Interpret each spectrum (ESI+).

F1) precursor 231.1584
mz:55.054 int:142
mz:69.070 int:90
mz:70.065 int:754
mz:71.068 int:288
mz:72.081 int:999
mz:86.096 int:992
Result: By mass alone: 86.096 C5H12N+, 72.081 C4H10N+, 70.065 C4H8N+, 69.070 C5H9+, 55.054 C4H7+. The spectrum may be mixed. Observed at 4.2 min. CE 50.

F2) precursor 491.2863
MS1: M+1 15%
mz:70.065 int:999 <C4H8N+>
mz:72.081 int:80 <C4H10N+>
mz:86.097 int:94 <C5H12N+>
mz:106.057 int:84
Result: Ion formula C25H39N4O6+; adduct and structure open. A better scan would help confirm this. (p = 0.98). Observed at 4.2 min. CE 50.

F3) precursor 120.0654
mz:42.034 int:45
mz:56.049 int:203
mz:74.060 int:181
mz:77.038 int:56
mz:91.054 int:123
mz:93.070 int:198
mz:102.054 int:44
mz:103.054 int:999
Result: Ion formula C4H10NO3+; adduct and structure open. The spectrum may be mixed. Observed at 4.2 min. CE 50.

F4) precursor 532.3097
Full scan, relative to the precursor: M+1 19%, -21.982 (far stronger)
mz:66.991 int:35
mz:70.065 int:52 <C4H8N+>
mz:72.081 int:99 <C4H10N+>
mz:235.105 int:46 <C10H16N2NaO3+>
mz:239.136 int:59
mz:292.200 int:88 <C14H27N3NaO2+>
mz:338.205 int:116 <C15H29N3NaO4+ (C10H14N2O2 lost)>
mz:349.879 int:31
mz:435.258 int:324 <C20H36N4NaO5+ (C5H7NO lost)>
mz:532.310 int:999 <precursor>
Result: C25H43N5NaO6+; most likely C25H43N5O6 as [M+Na]+. No structure assigned. Class: Polypeptides. (p = 0.89). Observed at 4.1 min. CE 50.
Candidates for C25H43N5O6 [M+Na]+, with the chance of each: 45% CC(C)C(N)C(=O)NC(C(=O)NC(C(=O)N1CCCC1C(=O)N1CCCC1C(=O)O)C(C)C)C(C)C; 4% CC(C)CC(N)C(=O)NC(C)C(=O)NC(CC(C)C)C(=O)N1CCCC1C(=O)N1CCCC1C(=O)O; 51% not listed

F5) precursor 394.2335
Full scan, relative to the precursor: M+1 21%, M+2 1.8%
mz:55.054 int:58 <C4H7+>
mz:72.081 int:771 <C4H10N+>
mz:86.096 int:999 <C5H12N+>
mz:136.075 int:74 <C8H10NO+>
mz:182.080 int:45 <C9H12NO3+>
mz:185.165 int:328 <C10H21N2O+>
Result: [M+H]+ of C20H31N3O5; a weak lead is Leu-Val-Tyr, CC(C)CC(N)C(=O)NC(C(=O)NC(Cc1ccc(O)cc1)C(=O)O)C(C)C or something close to it. Class: Polypeptides. (p = 0.53). Observed at 4.1 min. CE 50.
Candidates for C20H31N3O5 [M+H]+, with the chance of each: 41% Leu-Val-Tyr, CC(C)CC(N)C(=O)NC(C(=O)NC(Cc1ccc(O)cc1)C(=O)O)C(C)C; 12% Ile-Val-Tyr, CCC(C)C(N)C(=O)NC(C(=O)NC(Cc1ccc(O)cc1)C(=O)O)C(C)C; 47% not listed

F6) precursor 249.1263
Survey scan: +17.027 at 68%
mz:55.054 int:168 <C4H7+ (C6H14N2O3S lost)>
mz:56.049 int:751 <C3H6N+ (C7H15NO3S lost)>
mz:61.011 int:595 <C2H5S+ (C8H16N2O3 lost)>
mz:72.081 int:999 <C4H10N+ (C6H11NO3S lost)>
mz:84.081 int:57 <C5H10N+ (C5H11NO3S lost)>
mz:104.053 int:542 <C4H10NS+ (C6H11NO3 lost)>
mz:108.056 int:88
mz:133.032 int:68 <C5H9O2S+ (C5H12N2O lost)>
mz:136.075 int:85 <C8H10NO+ (C2H11NO2S lost)>
mz:150.057 int:66
mz:234.072 int:65
Result: [M+H]+ of C10H20N2O3S; a weak lead is met-val, CSCCC(N)C(=O)NC(C(=O)O)C(C)C or something close to it. Class: Carboxylic acids and derivatives. (p = 0.61). Observed at 4.1 min. CE 50.
Candidates for C10H20N2O3S [M+H]+, with the chance of each: 61% met-val, CSCCC(N)C(=O)NC(C(=O)O)C(C)C; 39% not listed

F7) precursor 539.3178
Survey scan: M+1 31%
mz:70.065 int:999 <C4H8N+>
mz:86.096 int:66 <C5H12N+>
mz:127.086 int:461 <C6H11N2O+>
mz:155.081 int:275 <C7H11N2O2+>
mz:183.149 int:41 <C10H19N2O+>
mz:215.139 int:136 <C10H19N2O3+>
mz:272.161 int:48 <C12H22N3O4+>
Result: [M+H]+ of C25H42N6O7; a weak lead is CCC(C)C(NC(=O)C1CCCN1C(=O)CN)C(=O)NCC(=O)N1CCCC1C(=O)NC(C(=O)O)C(C)C or something close to it. Class: Polypeptides. (p = 0.52). Observed at 4.1 min. CE 50.
Candidates for C25H42N6O7 [M+H]+, with the chance of each: 24% CCC(C)C(NC(=O)C1CCCN1C(=O)CN)C(=O)NCC(=O)N1CCCC1C(=O)NC(C(=O)O)C(C)C; 5% CC(C)CC(NC(=O)C1CCCN1C(=O)CN)C(=O)NCC(=O)N1CCCC1C(=O)NC(C(=O)O)C(C)C (in silico); 71% not listed

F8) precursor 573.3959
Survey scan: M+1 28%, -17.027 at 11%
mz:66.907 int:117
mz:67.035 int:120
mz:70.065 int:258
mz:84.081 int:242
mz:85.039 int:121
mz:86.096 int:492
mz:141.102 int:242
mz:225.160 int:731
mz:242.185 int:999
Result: Ranked ion formulas (unconfirmed): C27H53N6O7+ (86% of fragment height). By mass alone: 141.102 C7H13N2O+, 86.096 C5H12N+, 85.039 C3H5N2O+, 84.081 C5H10N+, 70.065 C4H8N+. Observed at 4.1 min. CE 50.

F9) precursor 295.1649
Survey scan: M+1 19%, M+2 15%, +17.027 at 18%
mz:56.049 int:64 <C3H6N+>
mz:69.070 int:128 <C5H9+>
mz:86.096 int:115 <C5H12N+>
mz:91.054 int:355 <C7H7+>
mz:95.060 int:422 <C5H7N2+>
mz:110.071 int:324
mz:112.112 int:259 <C7H14N+ (C8H9NO4 lost)>
mz:119.049 int:216 <C8H7O+ (C7H16N2O3 lost)>
mz:136.076 int:999 <C8H10NO+ (C7H13NO3 lost)>
mz:136.087 int:147
mz:138.102 int:240
mz:156.077 int:69
mz:182.093 int:57
mz:249.171 int:55
Result: [M+H]+ of C15H22N2O4; a weak lead is H-Tyr-Ile-OH, CCC(C)C(NC(=O)C(N)Cc1ccc(O)cc1)C(=O)O or something close to it. Class: Carboxylic acids and derivatives. (p = 0.61). Observed at 4.1 min. CE 50.
Candidates for C15H22N2O4 [M+H]+, with the chance of each: 25% H-Tyr-Ile-OH, CCC(C)C(NC(=O)C(N)Cc1ccc(O)cc1)C(=O)O; 7% H-Tyr-Leu-OH, CC(C)CC(NC(=O)C(N)Cc1ccc(O)cc1)C(=O)O; 68% not listed

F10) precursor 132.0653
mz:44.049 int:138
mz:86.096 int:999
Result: Ion formula C5H10NO3+; adduct and structure open. Much of the strong signal is not assigned to this ion. The spectrum may be mixed. Observed at 4.2 min. CE 50.

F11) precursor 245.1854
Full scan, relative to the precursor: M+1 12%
mz:69.070 int:72 <C5H9+ (C7H16N2O3 lost)>
mz:70.065 int:90 <C4H8N+ (C8H17NO3 lost)>
mz:86.096 int:999 <C5H12N+ (C7H13NO3 lost)>
Result: [M+H]+ of C12H24N2O3; a weak lead is H-Leu-Ile-OH, CCC(C)C(NC(=O)C(N)CC(C)C)C(=O)O or something close to it. Class: Carboxylic acids and derivatives. (p = 0.58). Observed at 4.2 min. CE 50.

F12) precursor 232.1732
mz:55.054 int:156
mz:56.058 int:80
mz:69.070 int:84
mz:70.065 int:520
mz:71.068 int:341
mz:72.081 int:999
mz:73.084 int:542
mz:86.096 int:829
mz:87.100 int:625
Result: [M+H]+ of C11H22N2O3; a weak lead is ValylIsoleucine, CCC(C)C(NC(=O)C(N)C(C)C)C(=O)O or something close to it. Class: Carboxylic acids and derivatives. What was isolated is the M+1 isotope of that ion. (p = 0.51). Observed at 4.1 min. CE 50.

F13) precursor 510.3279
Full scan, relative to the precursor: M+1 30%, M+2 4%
mz:70.065 int:999 <C4H8N+>
mz:72.081 int:534 <C4H10N+>
mz:116.070 int:194 <C5H10NO2+>
mz:171.149 int:147 <C9H19N2O+>
mz:199.144 int:128 <C10H19N2O2+>
mz:213.123 int:659 <C10H17N2O3+>
Result: [M+H]+ of C25H43N5O6; a weak lead is CC(C)C(N)C(=O)NC(C(=O)NC(C(=O)N1CCCC1C(=O)N1CCCC1C(=O)O)C(C)C)C(C)C or something close to it. Class: Polypeptides. (p = 0.53). Observed at 4.1 min. CE 50.
Candidates for C25H43N5O6 [M+H]+, with the chance of each: 47% CC(C)C(N)C(=O)NC(C(=O)NC(C(=O)N1CCCC1C(=O)N1CCCC1C(=O)O)C(C)C)C(C)C; 53% not listed

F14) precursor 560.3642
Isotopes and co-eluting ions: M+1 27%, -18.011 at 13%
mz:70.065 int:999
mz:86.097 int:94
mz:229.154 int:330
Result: By mass alone: 86.097 C5H12N+, 70.065 C4H8N+. Observed at 4.2 min. CE 50.

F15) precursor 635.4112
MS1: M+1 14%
mz:70.065 int:157 <C4H8N+>
mz:72.081 int:589 <C4H10N+>
mz:84.081 int:328 <C5H10N+>
mz:85.039 int:156 <C3H5N2O+>
mz:86.096 int:978 <C5H12N+>
mz:112.075 int:95 <C6H10NO+>
mz:113.107 int:167 <C6H13N2+>
mz:141.102 int:339 <C7H13N2O+>
mz:152.144 int:117 <C10H18N+>
mz:182.082 int:94
mz:185.165 int:316 <C10H21N2O+>
mz:197.166 int:190
mz:213.161 int:112
mz:225.159 int:842 <C12H21N2O2+>
mz:242.186 int:999 <C12H24N3O2+>
mz:575.139 int:91
Result: Tentative composition C32H55N6O7+. (p = 0.56). Observed at 4.1 min. CE 50.

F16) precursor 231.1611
mz:55.054 int:119 <C4H7+ (C9H12N4 lost)>
mz:69.070 int:95 <C5H9+ (C8H10N4 lost)>
mz:70.065 int:598 <C4H8N+ (C9H11N3 lost)>
mz:71.068 int:239
mz:72.081 int:999 <C4H10N+ (C9H9N3 lost)>
mz:86.096 int:949 <C5H12N+ (C8H7N3 lost)>
Result: Tentative composition C13H19N4+. (p = 0.76) The spectrum may be mixed. Observed at 4.1 min. CE 50.

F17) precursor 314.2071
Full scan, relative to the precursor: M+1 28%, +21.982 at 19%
mz:70.065 int:999 <C4H8N+>
mz:72.081 int:135 <C4H10N+>
mz:169.133 int:220 <C9H17N2O+ (C6H11NO3 lost)>
Result: [M+H]+ of C15H27N3O4; a weak lead is Pro-Val-Val, CC(C)C(NC(=O)C(NC(=O)C1CCCN1)C(C)C)C(=O)O or something close to it. (p = 0.67). Observed at 4.2 min. CE 50.
Candidates for C15H27N3O4 [M+H]+, with the chance of each: 67% Pro-Val-Val, CC(C)C(NC(=O)C(NC(=O)C1CCCN1)C(C)C)C(=O)O; 33% not listed

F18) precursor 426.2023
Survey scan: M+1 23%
mz:51.908 int:40
mz:70.065 int:537 <C4H8N+>
mz:79.080 int:41
mz:86.096 int:54 <C5H12N+>
mz:91.054 int:66 <C7H7+>
mz:116.070 int:393 <C5H10NO2+>
mz:119.049 int:81 <C8H7O+>
mz:120.081 int:999 <C8H10N+>
mz:136.075 int:864 <C8H10NO+>
mz:200.858 int:42
mz:210.002 int:41
mz:283.145 int:72
Result: [M+H]+ of C23H27N3O5; probably Phe-Tyr-Pro, NC(Cc1ccccc1)C(=O)NC(Cc1ccc(O)cc1)C(=O)N1CCCC1C(=O)O or a near isomer. Class: Carboxylic acids and derivatives. (p = 0.74). Observed at 4.1 min. CE 50.
Candidates for C23H27N3O5 [M+H]+, with the chance of each: 74% Phe-Tyr-Pro, NC(Cc1ccccc1)C(=O)NC(Cc1ccc(O)cc1)C(=O)N1CCCC1C(=O)O; 26% not listed

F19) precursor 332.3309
mz:58.065 int:400 <C3H8N+>
mz:60.044 int:120
mz:69.070 int:50 <C5H9+>
mz:72.081 int:41 <C4H10N+>
mz:74.060 int:92
mz:86.096 int:599 <C5H12N+>
mz:87.055 int:46
mz:91.054 int:999 <C7H7+>
mz:101.071 int:49
mz:128.107 int:43
mz:173.128 int:319
mz:187.144 int:174
mz:240.268 int:257 <C16H34N+ (C7H8 lost)>
mz:332.331 int:397 <precursor>
Result: [M]+ of C23H42N; probably Benzyl-dimethyl-tetradecylammonium, CCCCCCCCCCCCCC[N+](C)(C)Cc1ccccc1 or a near isomer. Class: Benzene and substituted derivatives. (p = 0.79) The spectrum may be mixed. Observed at 4.2 min. CE 50.
Candidates for C23H42N [M]+, with the chance of each: 79% Benzyl-dimethyl-tetradecylammonium, CCCCCCCCCCCCCC[N+](C)(C)Cc1ccccc1; 7% benzyl-dodecyl-diethylazanium, CCCCCCCCCCCC[N+](CC)(CC)Cc1ccccc1; 14% not listed

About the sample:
Mass spectrometer: Thermo Orbitrap Exploris 240
Run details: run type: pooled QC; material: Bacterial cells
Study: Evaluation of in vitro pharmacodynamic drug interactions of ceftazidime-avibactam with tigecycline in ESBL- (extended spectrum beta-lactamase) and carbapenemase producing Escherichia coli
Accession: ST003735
